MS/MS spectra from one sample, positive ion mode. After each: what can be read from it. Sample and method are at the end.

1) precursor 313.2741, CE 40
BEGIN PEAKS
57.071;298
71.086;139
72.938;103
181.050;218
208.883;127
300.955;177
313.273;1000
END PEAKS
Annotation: Tentative composition C19H37O3+. Retention 4.1 min.

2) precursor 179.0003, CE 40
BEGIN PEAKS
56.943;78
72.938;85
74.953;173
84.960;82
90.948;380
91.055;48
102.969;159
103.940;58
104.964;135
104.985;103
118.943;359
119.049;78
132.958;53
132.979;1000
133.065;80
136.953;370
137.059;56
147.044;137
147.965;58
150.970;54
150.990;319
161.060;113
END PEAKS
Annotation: Reads as inorganic or metal-containing ion. The spectrum may be mixed. Retention 4.1 min.

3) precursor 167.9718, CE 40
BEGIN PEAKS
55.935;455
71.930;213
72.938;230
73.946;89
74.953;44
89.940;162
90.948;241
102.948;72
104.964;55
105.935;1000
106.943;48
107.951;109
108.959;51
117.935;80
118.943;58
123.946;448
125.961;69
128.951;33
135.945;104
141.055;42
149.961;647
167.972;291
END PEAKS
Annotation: Reads as inorganic or metal-containing ion. Retention 4.1 min.

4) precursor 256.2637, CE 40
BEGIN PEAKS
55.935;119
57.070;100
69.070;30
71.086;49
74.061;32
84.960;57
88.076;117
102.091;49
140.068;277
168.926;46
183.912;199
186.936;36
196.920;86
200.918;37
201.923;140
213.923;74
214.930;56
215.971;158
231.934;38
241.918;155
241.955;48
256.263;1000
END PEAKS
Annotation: Likely formula C16H33NO ([M+H]+, ion C16H34NO+). Retention 4.1 min.

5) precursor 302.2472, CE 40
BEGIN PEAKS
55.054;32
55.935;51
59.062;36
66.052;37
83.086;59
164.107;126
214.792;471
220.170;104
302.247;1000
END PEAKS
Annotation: Tentative composition C20H32NO+. This scan alone may not settle the call. Retention 4.1 min.

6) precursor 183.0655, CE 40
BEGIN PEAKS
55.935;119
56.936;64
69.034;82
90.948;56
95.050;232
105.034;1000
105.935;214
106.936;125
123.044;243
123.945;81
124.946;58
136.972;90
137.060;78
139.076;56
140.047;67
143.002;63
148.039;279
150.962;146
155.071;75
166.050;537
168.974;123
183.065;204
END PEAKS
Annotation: Composition C9H11O4+; not identified further. The spectrum may be mixed. Retention 4.1 min.

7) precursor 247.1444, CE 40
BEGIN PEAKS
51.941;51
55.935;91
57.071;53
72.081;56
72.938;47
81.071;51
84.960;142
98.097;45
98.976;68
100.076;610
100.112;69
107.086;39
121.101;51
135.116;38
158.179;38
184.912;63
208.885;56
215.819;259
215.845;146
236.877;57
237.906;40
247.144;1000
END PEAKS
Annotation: Fragments with one fitting formula: 107.086 C8H11+, 100.112 C6H14N+, 100.076 C5H10NO+, 98.097 C6H12N+, 81.071 C6H9+, 72.081 C4H10N+, 57.071 C4H9+. The spectrum may be mixed. Retention 4.1 min.

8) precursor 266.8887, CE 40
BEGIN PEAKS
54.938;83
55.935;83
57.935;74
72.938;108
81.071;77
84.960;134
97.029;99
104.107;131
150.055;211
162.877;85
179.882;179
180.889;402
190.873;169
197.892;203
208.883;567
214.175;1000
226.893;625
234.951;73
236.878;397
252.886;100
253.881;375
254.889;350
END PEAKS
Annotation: Reads as inorganic or metal-containing ion. The spectrum may be mixed. Retention 4.1 min.

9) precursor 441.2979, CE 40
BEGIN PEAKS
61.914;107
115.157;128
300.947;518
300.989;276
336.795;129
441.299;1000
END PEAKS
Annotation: Tentative composition C26H42NaO4+. This ion alone may not settle the call. Much of the strong signal is not assigned to this ion. Retention 4.1 min.

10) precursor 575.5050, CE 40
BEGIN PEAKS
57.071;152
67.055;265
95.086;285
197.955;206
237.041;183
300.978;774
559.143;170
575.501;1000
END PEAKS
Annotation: Fragments with one fitting formula: 95.086 C7H11+, 67.055 C5H7+, 57.071 C4H9+. Retention 4.1 min.

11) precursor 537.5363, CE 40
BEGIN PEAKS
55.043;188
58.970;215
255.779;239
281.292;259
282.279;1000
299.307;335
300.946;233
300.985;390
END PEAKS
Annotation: [M+H]+ of C34H68N2O2; a weak lead is N-[2-(hexadecanoylamino)ethyl]hexadecanamide, CCCCCCCCCCCCCCCC(=O)NCCNC(=O)CCCCCCCCCCCCCCC or something close to it. Retention 4.1 min.

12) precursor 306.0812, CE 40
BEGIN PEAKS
98.061;45 C5H8NO+
174.039;1000 C5H5N5NaO+
175.042;36
306.081;502 precursor
END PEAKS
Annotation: [M+Na]+ of C10H13N5O5; probably Guanosine, Nc1nc2c(ncn2C2OC(CO)C(O)C2O)c(=O)[nH]1 or a near isomer. Class: Purine nucleosides. Retention 4.1 min.
Chance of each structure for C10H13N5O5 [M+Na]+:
- Guanosine, Nc1nc2c(ncn2C2OC(CO)C(O)C2O)c(=O)[nH]1 0.38
- something else 0.62

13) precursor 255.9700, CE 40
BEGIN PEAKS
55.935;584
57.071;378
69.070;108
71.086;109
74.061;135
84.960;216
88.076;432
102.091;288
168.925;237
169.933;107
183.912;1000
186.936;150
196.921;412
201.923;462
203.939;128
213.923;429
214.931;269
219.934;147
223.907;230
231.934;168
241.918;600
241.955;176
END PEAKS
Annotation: Reads as inorganic or metal-containing ion. The spectrum may be mixed. Retention 4.1 min.

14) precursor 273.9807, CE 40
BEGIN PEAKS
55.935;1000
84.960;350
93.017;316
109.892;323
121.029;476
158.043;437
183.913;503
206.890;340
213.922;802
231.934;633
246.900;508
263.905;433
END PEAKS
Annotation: Reads as inorganic or metal-containing ion. The spectrum may be mixed. Retention 4.1 min.

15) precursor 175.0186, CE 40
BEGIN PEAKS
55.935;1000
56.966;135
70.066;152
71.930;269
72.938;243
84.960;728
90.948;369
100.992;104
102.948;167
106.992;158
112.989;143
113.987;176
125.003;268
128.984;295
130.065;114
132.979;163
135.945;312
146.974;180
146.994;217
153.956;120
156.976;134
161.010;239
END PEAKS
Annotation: Reads as inorganic or metal-containing ion. The spectrum may be mixed. Retention 4.1 min.

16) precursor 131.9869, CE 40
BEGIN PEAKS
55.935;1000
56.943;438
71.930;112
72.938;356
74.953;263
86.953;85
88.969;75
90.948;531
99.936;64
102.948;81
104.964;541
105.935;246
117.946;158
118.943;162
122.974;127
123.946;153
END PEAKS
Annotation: Reads as inorganic or metal-containing ion. The spectrum may be mixed. Retention 4.1 min.

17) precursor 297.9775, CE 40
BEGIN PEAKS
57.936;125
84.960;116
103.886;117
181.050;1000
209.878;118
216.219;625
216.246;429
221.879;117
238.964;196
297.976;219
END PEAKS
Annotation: Reads as inorganic or metal-containing ion. This scan alone may not settle the call. Retention 4.1 min.

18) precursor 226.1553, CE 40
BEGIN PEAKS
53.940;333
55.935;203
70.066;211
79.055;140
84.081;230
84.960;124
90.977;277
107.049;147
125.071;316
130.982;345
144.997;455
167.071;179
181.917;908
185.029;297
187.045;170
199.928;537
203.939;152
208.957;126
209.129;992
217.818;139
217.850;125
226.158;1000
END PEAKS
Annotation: Precursor loses NH3 to 209.129. Fragments with one fitting formula: 107.049 C7H7O+, 84.081 C5H10N+, 79.055 C6H7+, 70.066 C4H8N+. Commonly read as 84.081 (lysine or pipecolate immonium), 70.066 (proline immonium), though other structures fit. The spectrum may be mixed. Retention 4.1 min.

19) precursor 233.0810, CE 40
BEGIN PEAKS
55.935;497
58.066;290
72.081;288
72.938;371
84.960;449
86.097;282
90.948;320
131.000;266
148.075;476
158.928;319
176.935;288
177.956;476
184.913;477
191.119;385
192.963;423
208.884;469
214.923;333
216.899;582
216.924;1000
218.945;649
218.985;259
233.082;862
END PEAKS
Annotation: Fragments with one fitting formula: 86.097 C5H12N+, 72.081 C4H10N+, 58.066 C3H8N+. Commonly read as 86.097 (leucine or isoleucine immonium), though other structures fit. The spectrum may be mixed. Retention 4.1 min.

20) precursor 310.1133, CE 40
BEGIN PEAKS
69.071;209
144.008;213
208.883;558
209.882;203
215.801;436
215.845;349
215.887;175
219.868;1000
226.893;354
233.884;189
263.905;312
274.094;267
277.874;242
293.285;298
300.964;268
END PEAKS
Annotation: Fragments with one fitting formula: 69.071 C5H9+. The spectrum may be mixed. Retention 4.1 min.

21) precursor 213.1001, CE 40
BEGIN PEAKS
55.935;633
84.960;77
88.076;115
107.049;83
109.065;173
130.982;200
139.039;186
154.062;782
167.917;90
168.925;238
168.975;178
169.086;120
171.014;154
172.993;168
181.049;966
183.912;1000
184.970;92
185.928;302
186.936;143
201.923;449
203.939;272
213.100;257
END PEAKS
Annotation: Fragments with one fitting formula: 109.065 C7H9O+, 107.049 C7H7O+, 88.076 C4H10NO+. The spectrum may be mixed. Retention 4.2 min.

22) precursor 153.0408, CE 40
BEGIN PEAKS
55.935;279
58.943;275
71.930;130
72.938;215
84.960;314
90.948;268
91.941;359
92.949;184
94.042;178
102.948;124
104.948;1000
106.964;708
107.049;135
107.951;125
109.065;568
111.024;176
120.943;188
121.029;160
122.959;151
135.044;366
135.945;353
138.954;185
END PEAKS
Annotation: Tentative composition C5H5N4O2+. May be an in-source fragment. Much of the strong signal is not assigned to this ion. The spectrum may be mixed. Retention 4.2 min.

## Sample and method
Organism: Triticum aestivum
Instrument: Thermo Q Exactive HF-X Orbitrap
Method: positive polarity, C18
Extract: 80% methanol
Strain: Zhengmai 7698
Material: grain
Run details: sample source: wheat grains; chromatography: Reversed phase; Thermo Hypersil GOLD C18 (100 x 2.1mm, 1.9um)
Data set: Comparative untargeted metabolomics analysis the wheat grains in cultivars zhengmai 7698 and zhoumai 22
